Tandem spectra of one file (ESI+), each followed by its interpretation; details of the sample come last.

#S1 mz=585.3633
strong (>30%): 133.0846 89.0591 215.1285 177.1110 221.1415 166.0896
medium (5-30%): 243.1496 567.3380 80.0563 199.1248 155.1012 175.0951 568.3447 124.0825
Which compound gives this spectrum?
Low-mass fragments fit 89.0591 C4H9O2+. Possible markers: 89.0591 (polyethylene glycol unit). RT 237 s.

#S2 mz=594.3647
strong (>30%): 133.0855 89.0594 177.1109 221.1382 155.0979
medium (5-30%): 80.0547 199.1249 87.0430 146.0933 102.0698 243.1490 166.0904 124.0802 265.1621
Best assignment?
Low-mass fragments fit 89.0594 C4H9O2+, 87.0430 C4H7O2+. Possible markers: 89.0594 (polyethylene glycol unit). RT 237 s.

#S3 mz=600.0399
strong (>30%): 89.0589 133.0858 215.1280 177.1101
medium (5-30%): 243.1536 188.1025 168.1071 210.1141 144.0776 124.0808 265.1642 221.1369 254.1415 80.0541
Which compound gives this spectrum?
Low-mass fragments fit 89.0589 C4H9O2+. Possible markers: 89.0589 (polyethylene glycol unit). RT 238 s.

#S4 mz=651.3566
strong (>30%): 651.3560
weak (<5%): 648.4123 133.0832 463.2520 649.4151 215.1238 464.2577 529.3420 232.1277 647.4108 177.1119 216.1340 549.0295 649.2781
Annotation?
Best ion formula, uncertain: C29H56NaO14+. This ion alone may not settle the call. RT 238 s.

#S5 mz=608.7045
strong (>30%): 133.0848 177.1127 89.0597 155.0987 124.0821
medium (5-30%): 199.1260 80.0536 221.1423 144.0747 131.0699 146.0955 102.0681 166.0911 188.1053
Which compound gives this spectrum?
Low-mass fragments fit 146.0955 C10H12N+, 89.0597 C4H9O2+. Possible markers: 89.0597 (polyethylene glycol unit). RT 238 s.

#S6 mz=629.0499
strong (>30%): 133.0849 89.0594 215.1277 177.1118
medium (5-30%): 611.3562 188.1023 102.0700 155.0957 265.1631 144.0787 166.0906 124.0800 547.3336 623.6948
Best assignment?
Low-mass fragments fit 89.0594 C4H9O2+. Possible markers: 89.0594 (polyethylene glycol unit). RT 239 s.

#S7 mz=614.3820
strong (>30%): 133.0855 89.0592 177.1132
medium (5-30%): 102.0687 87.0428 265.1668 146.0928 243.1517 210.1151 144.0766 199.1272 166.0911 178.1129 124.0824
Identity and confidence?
Best ion formula, uncertain: C32H57NO8P+. This scan alone may not settle the call. RT 239 s.
Peak formulas, by exact mass: m/z 265.1668 C15H23NO3+•

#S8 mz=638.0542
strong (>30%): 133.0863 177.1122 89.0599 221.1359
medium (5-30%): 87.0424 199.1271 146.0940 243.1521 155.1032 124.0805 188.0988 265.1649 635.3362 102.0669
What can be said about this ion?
Low-mass fragments fit 89.0599 C4H9O2+. Possible markers: 89.0599 (polyethylene glycol unit). RT 240 s.

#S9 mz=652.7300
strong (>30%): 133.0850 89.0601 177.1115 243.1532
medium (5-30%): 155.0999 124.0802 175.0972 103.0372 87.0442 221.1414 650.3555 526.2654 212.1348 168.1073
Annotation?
Low-mass fragments fit 89.0601 C4H9O2+, 87.0442 C4H7O2+. Possible markers: 89.0601 (polyethylene glycol unit). RT 242 s.

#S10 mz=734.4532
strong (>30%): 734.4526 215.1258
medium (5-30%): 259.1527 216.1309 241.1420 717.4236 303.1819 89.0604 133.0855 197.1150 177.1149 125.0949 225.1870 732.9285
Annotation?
C33H68NO16+; most likely C33H64O16 as [M+NH4]+. No structure assigned. RT 243 s.

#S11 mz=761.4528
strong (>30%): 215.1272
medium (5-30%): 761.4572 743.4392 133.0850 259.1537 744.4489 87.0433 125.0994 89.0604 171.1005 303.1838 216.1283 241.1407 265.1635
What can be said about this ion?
Best ion formula, uncertain: C35H69O17+. RT 243 s.
Peak formulas, by exact mass: m/z 761.4572 C35H69O17+ precursor; m/z 743.4392 C35H67O16+ loss of H2O; m/z 265.1635 C12H25O6+; m/z 259.1537 C13H23O5+; m/z 215.1272 C11H19O4+; m/z 171.1005 C9H15O3+; m/z 89.0604 C4H9O2+; m/z 87.0433 C4H7O2+
Chance of each structure for C35H68O17 [M+H]+: C#CCOCCOCCOCCOCCOCCOCCOCCOCCOCCOCCOCCOCCOCCOCCOCCOCCO (0.37); CC(C)=CC(=O)OCCOCCOCCOCCOCCOCCOCCOCCOCCOCCOCCOCCOCCOCCOCCO (0.04); CC=C(C)C(=O)OCCOCCOCCOCCOCCOCCOCCOCCOCCOCCOCCOCCOCCOCCOCCO (0.04); other (0.55)

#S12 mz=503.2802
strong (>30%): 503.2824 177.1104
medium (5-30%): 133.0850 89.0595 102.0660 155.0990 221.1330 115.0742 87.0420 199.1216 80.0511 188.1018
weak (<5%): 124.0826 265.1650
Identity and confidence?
Best ion formula, uncertain: C23H44NaO10+. This ion alone may not settle the call. RT 244 s.

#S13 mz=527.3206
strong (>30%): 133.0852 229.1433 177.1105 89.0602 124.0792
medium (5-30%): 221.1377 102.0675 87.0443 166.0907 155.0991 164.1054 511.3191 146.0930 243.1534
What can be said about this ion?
Best ion formula, uncertain: C28H47O9+. This scan alone may not settle the call. RT 244 s.
Peak formulas, by exact mass: m/z 229.1433 C12H21O4+; m/z 221.1377 C10H21O5+; m/z 89.0602 C4H9O2+; m/z 87.0443 C4H7O2+

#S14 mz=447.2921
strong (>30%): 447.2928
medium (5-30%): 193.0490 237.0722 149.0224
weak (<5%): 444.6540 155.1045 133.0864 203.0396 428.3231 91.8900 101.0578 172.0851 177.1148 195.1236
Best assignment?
Best ion formula, uncertain: C21H44NaO8+. This ion alone may not settle the call. RT 244 s.

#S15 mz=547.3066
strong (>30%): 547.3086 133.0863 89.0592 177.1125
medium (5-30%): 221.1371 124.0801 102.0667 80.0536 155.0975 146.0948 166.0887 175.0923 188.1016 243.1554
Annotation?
Low-mass fragments fit 89.0592 C4H9O2+. Possible markers: 89.0592 (polyethylene glycol unit). RT 245 s.

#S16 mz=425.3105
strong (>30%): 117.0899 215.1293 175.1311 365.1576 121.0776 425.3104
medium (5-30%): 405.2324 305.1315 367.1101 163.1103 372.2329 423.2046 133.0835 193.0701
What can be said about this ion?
[M+H]+ of C21H44O8; best candidate, uncertain: PPG (7), CC(O)COC(C)COC(C)COC(C)COC(C)COC(C)COC(C)CO. RT 246 s.

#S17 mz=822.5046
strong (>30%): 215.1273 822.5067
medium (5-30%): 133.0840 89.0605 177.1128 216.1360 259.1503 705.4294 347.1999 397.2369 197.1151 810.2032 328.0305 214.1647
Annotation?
C37H76NO18+; most likely C37H72O18 as [M+NH4]+. No structure assigned. This scan alone may not settle the call. RT 246 s.
Peak formulas, by exact mass: m/z 822.5067 C37H76NO18+ precursor; m/z 397.2369 C25H33O4+; m/z 347.1999 C24H27O2+; m/z 328.0305 C12H10NO10+; m/z 215.1273 C11H19O4+; m/z 89.0605 C4H9O2+
Chance of each structure for C37H72O18 [M+NH4]+: O=C(O)CCCCCCCC(=O)OCCOCCOCCOCCOCCOCCOCCOCCOCCOCCOCCOCCOCCOCCO (in silico) (0.16); other (0.84)

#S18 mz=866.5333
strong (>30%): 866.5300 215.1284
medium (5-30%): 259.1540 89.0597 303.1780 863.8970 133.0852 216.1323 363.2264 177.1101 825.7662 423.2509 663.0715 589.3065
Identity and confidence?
C39H80NO19+; most likely C39H76O19 as [M+NH4]+. No structure assigned. This scan alone may not settle the call. RT 247 s.
Peak formulas, by exact mass: m/z 866.5300 C39H80NO19+ precursor; m/z 589.3065 C25H49O15+; m/z 423.2509 C27H35O4+; m/z 303.1780 C15H27O6+; m/z 259.1540 C13H23O5+; m/z 215.1284 C11H19O4+; m/z 89.0597 C4H9O2+
Chance of each structure for C39H76O19 [M+NH4]+: O=C(O)CCCCCCCC(=O)OCCOCCOCCOCCOCCOCCOCCOCCOCCOCCOCCOCCOCCOCCOCCO (in silico) (0.17); other (0.83)

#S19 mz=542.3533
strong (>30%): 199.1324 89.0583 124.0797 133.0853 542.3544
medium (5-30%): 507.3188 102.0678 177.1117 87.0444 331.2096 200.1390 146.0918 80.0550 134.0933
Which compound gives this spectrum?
Best ion formula, uncertain: C25H52NO11+. This scan alone may not settle the call. RT 247 s.
Peak formulas, by exact mass: m/z 542.3544 C25H52NO11+ precursor; m/z 199.1324 C11H19O3+; m/z 87.0444 C4H7O2+

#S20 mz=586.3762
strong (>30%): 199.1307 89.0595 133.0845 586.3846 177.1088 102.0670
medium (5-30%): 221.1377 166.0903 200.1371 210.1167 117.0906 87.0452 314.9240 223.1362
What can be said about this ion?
Best ion formula, uncertain: C27H56NO12+. This scan alone may not settle the call. RT 247 s.

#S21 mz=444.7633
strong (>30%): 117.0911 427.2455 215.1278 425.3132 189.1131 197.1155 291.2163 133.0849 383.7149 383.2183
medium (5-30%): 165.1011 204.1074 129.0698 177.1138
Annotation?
Low-mass fragments fit 129.0698 C10H9+, 117.0911 C6H13O2+. RT 247 s.

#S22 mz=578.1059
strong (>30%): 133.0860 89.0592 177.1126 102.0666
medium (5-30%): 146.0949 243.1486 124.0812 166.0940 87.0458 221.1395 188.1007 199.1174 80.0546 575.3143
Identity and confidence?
Low-mass fragments fit 89.0592 C4H9O2+. Possible markers: 89.0592 (polyethylene glycol unit). RT 248 s.

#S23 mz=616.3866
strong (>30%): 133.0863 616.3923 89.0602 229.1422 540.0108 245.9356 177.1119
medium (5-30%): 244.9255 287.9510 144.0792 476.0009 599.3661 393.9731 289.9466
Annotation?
Best ion formula, uncertain: C28H58NO13+. This scan alone may not settle the call. RT 250 s.

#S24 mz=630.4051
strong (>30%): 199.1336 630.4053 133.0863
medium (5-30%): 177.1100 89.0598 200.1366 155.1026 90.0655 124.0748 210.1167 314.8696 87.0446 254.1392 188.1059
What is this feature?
C29H60NO13+; most likely C29H56O13 as [M+NH4]+. No structure assigned. This scan alone may not settle the call. RT 251 s.
Peak formulas, by exact mass: m/z 630.4053 C29H60NO13+ precursor; m/z 254.1392 C13H20NO4+; m/z 199.1336 C11H19O3+; m/z 188.1059 C12H14NO+; m/z 89.0598 C4H9O2+; m/z 87.0446 C4H7O2+

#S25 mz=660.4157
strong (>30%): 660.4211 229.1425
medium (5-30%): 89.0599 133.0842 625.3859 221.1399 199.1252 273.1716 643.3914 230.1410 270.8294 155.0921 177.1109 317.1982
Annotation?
Low-mass fragments fit 155.0921 C6H11N4O+, 89.0599 C4H9O2+. Possible markers: 89.0599 (polyethylene glycol unit). RT 252 s.

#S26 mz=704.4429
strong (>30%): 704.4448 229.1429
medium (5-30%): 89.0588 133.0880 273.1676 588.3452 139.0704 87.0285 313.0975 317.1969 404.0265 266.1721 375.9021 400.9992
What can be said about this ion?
C32H66NO15+; most likely C32H62O15 as [M+NH4]+. No structure assigned. This scan alone may not settle the call. RT 253 s.
Peak formulas, by exact mass: m/z 704.4448 C32H66NO15+ precursor; m/z 317.1969 C16H29O6+; m/z 273.1676 C14H25O5+; m/z 229.1429 C12H21O4+; m/z 89.0588 C4H9O2+
Chance of each structure for C32H62O15 [M+NH4]+: O=C(O)CCCCCCCCC(=O)OCCOCCOCCOCCOCCOCCOCCOCCOCCOCCOCCO (in silico) (0.10); O=C(CCCCCCCCC(=O)OCCOCCOCCOCCOCCOCCO)OCCOCCOCCOCCOCCO (in silico) (0.03); other (0.87)

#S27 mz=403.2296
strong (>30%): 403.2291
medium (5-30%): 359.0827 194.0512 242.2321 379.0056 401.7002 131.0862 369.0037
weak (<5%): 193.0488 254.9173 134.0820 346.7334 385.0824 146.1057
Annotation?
Best ion formula, uncertain: C24H35O3S+. This scan alone may not settle the call. RT 253 s.

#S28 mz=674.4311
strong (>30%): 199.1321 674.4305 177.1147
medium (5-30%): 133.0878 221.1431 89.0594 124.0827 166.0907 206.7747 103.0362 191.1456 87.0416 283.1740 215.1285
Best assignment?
Best ion formula, uncertain: C31H64NO14+. This scan alone may not settle the call. RT 254 s.
Peak formulas, by exact mass: m/z 674.4305 C31H64NO14+ precursor; m/z 283.1740 C12H27O7+; m/z 215.1285 C11H19O4+; m/z 199.1321 C11H19O3+; m/z 89.0594 C4H9O2+

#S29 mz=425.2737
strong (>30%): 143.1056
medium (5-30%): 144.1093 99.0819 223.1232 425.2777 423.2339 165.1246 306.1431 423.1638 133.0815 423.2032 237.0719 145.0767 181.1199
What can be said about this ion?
Best ion formula, uncertain: C20H41O9+. RT 254 s.
Peak formulas, by exact mass: m/z 425.2777 C20H41O9+ precursor; m/z 143.1056 C8H15O2+
Chance of each structure for C20H40O9 [M+H]+: CCCCCC(=O)OCCOCCOCCOCCOCCOCCOCCO (0.13); CCOC(=O)CCCCCOCCOCCOCCOCCOCCOCCO (0.05); CCCCOCC1(OCCO)COCCOCCOCCOCCOCCOC1 (0.03); other (0.79)

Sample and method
Sample origin: Homo sapiens
Instrument: maXis
Study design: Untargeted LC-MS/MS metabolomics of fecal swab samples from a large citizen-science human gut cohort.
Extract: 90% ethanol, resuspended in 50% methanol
Material: feces
Clinical group: unhealthy (not otherwise specified)
Study: AmericanGut3K dataset
